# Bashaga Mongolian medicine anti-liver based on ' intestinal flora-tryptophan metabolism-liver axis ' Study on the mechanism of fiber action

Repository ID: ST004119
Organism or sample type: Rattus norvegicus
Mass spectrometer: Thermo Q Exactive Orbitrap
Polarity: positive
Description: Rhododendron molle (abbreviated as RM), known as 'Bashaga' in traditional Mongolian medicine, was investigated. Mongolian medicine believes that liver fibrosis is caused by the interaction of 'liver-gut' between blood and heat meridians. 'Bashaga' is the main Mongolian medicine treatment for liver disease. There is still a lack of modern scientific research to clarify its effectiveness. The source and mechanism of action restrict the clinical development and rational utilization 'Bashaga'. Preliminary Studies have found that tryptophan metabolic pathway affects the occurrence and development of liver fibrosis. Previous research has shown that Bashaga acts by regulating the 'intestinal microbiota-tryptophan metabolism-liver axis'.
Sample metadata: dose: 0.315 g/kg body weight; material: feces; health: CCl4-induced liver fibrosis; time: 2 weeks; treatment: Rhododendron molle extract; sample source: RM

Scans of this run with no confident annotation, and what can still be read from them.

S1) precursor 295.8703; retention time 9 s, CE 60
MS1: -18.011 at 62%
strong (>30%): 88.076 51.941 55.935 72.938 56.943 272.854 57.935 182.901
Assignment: Reads as inorganic or metal-containing ion.

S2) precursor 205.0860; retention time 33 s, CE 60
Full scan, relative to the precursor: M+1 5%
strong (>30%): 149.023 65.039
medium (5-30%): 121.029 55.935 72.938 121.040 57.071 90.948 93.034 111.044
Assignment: Tentatively Monobutyl phthalate, CCCCOC(=O)c1ccccc1C(=O)O (C12H14O4, [M+H-H2O]+). Class: Benzene and substituted derivatives.
Peaks:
  149.023 C8H5O3+ loss of C4H8
  121.029 C7H5O2+ loss of C5H8O
  111.044 C6H7O2+ loss of C6H6O
  93.034 C6H5O+
  65.039 C5H5+
  57.071 C4H9+
Structure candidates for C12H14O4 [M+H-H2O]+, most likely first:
  Monobutyl phthalate, CCCCOC(=O)c1ccccc1C(=O)O: 0.60
  other: 0.40

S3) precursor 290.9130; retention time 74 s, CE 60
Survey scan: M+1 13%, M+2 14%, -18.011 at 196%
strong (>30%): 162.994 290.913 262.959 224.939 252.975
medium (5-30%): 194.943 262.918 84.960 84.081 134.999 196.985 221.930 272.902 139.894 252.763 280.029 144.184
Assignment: Reads as inorganic or metal-containing ion.

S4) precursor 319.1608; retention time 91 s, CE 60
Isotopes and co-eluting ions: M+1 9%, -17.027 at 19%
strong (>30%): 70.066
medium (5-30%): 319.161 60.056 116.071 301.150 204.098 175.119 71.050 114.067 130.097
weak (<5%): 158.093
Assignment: Ion C12H23N4O6+, likely [M+H]+ of C12H22N4O6; structure open. Class: Carboxylic acids and derivatives.
Peaks:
  319.161 C12H23N4O6+ precursor
  204.098 C7H14N3O4+
  175.119 C6H15N4O2+
  158.093 C6H12N3O2+
  130.097 C5H12N3O+
  116.071 C5H10NO2+
  114.067 C4H8N3O+
  71.050 C4H7O+
  70.066 C4H8N+
Structure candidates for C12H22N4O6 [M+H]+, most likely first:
  Imidazolone A, NC(CCCN=C1NC(=O)C(CC(O)C(O)CO)N1)C(=O)O: 0.21
  NC1=NC(CC(O)C(O)CO)C(=O)N1CCCC(N)C(=O)O: 0.10
  NC(CCCN=C1NC(C(=O)O)CC(C(O)CO)N1)C(=O)O (in silico): 0.03
  NC(CCCN=C1NCC(C(=O)C(O)C(O)CO)N1)C(=O)O (in silico): 0.03
  other: 0.63

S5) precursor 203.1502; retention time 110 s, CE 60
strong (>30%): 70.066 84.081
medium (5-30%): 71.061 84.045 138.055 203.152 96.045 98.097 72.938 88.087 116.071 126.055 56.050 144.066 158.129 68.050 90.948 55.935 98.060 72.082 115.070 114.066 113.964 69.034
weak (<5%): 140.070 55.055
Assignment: Ion C8H19N4O2+, likely [M+H]+ of C8H18N4O2; structure open. Class: Carboxylic acids and derivatives.
Peaks:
  203.152 C8H19N4O2+ precursor
  158.129 C7H16N3O+ loss of CH3NO
  116.071 C5H10NO2+ loss of C3H9N3
  114.066 C4H8N3O+ loss of C4H11NO
  98.097 C6H12N+
  98.060 C5H8NO+
  96.045 C5H6NO+
  88.087 C3H10N3+
  84.081 C5H10N+
  84.045 C4H6NO+
  72.082 C4H10N+
  71.061 C3H7N2+
  70.066 C4H8N+
  69.034 C4H5O+
  68.050 C4H6N+
  56.050 C3H6N+
Structure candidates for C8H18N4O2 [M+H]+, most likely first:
  Symmetric dimethylarginine, CN=C(NC)NCCCC(N)C(=O)O: 0.33
  other: 0.67

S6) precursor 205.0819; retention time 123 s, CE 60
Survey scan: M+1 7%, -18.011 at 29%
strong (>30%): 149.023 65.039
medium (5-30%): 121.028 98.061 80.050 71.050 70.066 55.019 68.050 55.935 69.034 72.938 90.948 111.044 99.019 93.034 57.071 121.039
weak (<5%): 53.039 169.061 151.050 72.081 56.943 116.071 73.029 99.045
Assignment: Low-mass fragments fit 111.044 C6H7O2+, 99.019 C3H3N2O2+, 98.061 C5H8NO+, 80.050 C5H6N+, 71.050 C4H7O+, 69.034 C4H5O+, 55.019 C3H3O+.

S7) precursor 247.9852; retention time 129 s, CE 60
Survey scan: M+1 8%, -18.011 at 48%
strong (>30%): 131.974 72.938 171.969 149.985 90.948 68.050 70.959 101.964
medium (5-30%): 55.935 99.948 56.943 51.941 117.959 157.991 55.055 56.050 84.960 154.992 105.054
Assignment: Reads as inorganic or metal-containing ion.

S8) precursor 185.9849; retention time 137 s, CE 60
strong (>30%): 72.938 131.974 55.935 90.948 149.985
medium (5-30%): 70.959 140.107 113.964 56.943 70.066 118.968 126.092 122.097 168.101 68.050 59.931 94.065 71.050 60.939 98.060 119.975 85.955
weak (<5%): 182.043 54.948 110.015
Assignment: Reads as inorganic or metal-containing ion. The spectrum may be mixed.

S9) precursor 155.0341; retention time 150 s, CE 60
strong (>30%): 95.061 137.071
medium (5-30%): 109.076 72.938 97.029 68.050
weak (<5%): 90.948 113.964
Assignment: Low-mass fragments fit 97.029 C5H5O2+. The spectrum may be mixed.

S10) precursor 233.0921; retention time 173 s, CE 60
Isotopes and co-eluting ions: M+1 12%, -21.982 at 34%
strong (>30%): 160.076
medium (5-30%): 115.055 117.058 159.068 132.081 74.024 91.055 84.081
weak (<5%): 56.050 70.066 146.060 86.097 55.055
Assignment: Ion formula probably C12H13N2O3+.
Peaks:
  160.076 C10H10NO+ loss of C2H3NO2
  159.068 C10H9NO+•
  146.060 C9H8NO+ loss of C3H5NO2
  132.081 C9H10N+
  117.058 C8H7N+•
  115.055 C9H7+
  91.055 C7H7+
  74.024 C2H4NO2+
  70.066 C4H8N+
  56.050 C3H6N+
Structure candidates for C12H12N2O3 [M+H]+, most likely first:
  2-[2-(5-hydroxy-1H-indol-3-yl)ethylimino]acetic acid, O=C(O)C=NCCc1c[nH]c2ccc(O)cc12: 0.10
  other: 0.90

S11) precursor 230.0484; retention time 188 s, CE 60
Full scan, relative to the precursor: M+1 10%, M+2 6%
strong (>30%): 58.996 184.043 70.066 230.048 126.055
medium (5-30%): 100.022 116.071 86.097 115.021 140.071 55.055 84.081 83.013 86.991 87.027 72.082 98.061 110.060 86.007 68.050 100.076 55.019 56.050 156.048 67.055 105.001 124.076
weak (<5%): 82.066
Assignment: Ion formula probably C9H12NO4S+.
Peaks:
  230.048 C9H12NO4S+ precursor
  184.043 C8H10NO2S+ loss of CH2O2
  156.048 C7H10NOS+ loss of C2H2O3
  140.071 C7H10NO2+ loss of C2H2O2S
  126.055 C6H8NO2+
  124.076 C7H10NO+
  116.071 C5H10NO2+
  115.021 C5H7OS+
  110.060 C6H8NO+
  105.001 C3H5O2S+
  100.076 C5H10NO+
  100.022 C4H6NS+
  98.061 C5H8NO+
  87.027 C4H7S+
  86.991 C3H3OS+
  86.007 C3H4NS+
  84.081 C5H10N+
  83.013 C4H3O2+
  70.066 C4H8N+
  68.050 C4H6N+
  67.055 C5H7+
  58.996 C2H3S+
  56.050 C3H6N+
  55.055 C4H7+
  55.019 C3H3O+

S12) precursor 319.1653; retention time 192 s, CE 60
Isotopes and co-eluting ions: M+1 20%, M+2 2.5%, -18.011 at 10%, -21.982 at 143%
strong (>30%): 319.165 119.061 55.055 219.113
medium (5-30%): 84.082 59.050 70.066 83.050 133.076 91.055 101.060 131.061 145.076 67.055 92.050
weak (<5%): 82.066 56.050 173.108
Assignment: Low-mass fragments fit 133.076 C8H9N2+, 131.061 C8H7N2+, 119.061 C7H7N2+, 101.060 C5H9O2+, 92.050 C6H6N+, 91.055 C7H7+, 84.082 C5H10N+, 83.050 C5H7O+, 70.066 C4H8N+.

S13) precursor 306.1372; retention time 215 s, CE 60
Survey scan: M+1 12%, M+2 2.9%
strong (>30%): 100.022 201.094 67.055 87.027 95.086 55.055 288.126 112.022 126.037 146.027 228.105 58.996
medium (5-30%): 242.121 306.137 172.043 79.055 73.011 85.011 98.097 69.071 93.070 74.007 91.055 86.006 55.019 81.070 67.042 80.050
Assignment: Ion formula probably C13H24NO5S+.
Peaks:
  306.137 C13H24NO5S+ precursor
  201.094 C10H17O2S+
  172.043 C7H10NO2S+
  146.027 C5H8NO2S+
  126.037 C6H8NS+
  112.022 C5H6NS+
  100.022 C4H6NS+
  98.097 C6H12N+
  95.086 C7H11+
  93.070 C7H9+
  91.055 C7H7+
  87.027 C4H7S+
  86.006 C3H4NS+
  85.011 C4H5S+
  81.070 C6H9+
  80.050 C5H6N+
  79.055 C6H7+
  74.007 C2H4NS+
  73.011 C3H5S+
  69.071 C5H9+
  67.055 C5H7+
  58.996 C2H3S+
  55.055 C4H7+
  55.019 C3H3O+

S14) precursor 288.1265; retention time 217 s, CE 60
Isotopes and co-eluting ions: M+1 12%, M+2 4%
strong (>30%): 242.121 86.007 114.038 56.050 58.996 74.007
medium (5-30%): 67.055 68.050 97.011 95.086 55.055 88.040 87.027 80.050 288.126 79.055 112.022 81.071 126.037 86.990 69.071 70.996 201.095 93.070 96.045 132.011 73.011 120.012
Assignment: Ion formula probably C13H22NO4S+. Class: Carboxylic acids and derivatives.
Peaks:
  288.126 C13H22NO4S+ precursor
  201.095 C10H17O2S+ loss of C3H5NO2
  132.011 C4H6NO2S+
  126.037 C6H8NS+
  120.012 C3H6NO2S+
  114.038 C5H8NS+
  112.022 C5H6NS+
  97.011 C5H5S+
  96.045 C5H6NO+
  95.086 C7H11+
  93.070 C7H9+
  88.040 C3H6NO2+
  87.027 C4H7S+
  86.990 C3H3OS+
  86.007 C3H4NS+
  81.071 C6H9+
  80.050 C5H6N+
  79.055 C6H7+
  74.007 C2H4NS+
  73.011 C3H5S+
  70.996 C3H3S+
  69.071 C5H9+
  68.050 C4H6N+
  67.055 C5H7+
  58.996 C2H3S+
  56.050 C3H6N+
  55.055 C4H7+

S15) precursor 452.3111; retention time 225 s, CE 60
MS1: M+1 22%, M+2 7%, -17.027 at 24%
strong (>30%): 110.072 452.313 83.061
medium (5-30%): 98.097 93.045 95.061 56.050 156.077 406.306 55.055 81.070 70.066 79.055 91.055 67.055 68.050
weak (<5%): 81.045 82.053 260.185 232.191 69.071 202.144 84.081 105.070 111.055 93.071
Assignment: Ion C24H42N3O5+, likely [M+H]+ of C24H41N3O5; structure open. Class: Carboxylic acids and derivatives.
Peaks:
  452.313 C24H42N3O5+ precursor
  156.077 C6H10N3O2+
  110.072 C5H8N3+
  98.097 C6H12N+
  95.061 C5H7N2+
  93.045 C5H5N2+
  91.055 C7H7+
  83.061 C4H7N2+
  81.070 C6H9+
  81.045 C4H5N2+
  79.055 C6H7+
  70.066 C4H8N+
  68.050 C4H6N+
  67.055 C5H7+
  56.050 C3H6N+
  55.055 C4H7+
Structure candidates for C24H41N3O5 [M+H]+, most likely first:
  O=C(O)CCCCCCCCCCCCCCCCC(=O)NC(Cc1cnc[nH]1)C(=O)O (in silico): 0.09
  O=C(CCCCCCCC1OC1CCCCCCCCO)NC(Cc1cnc[nH]1)C(=O)O (in silico): 0.05
  other: 0.86
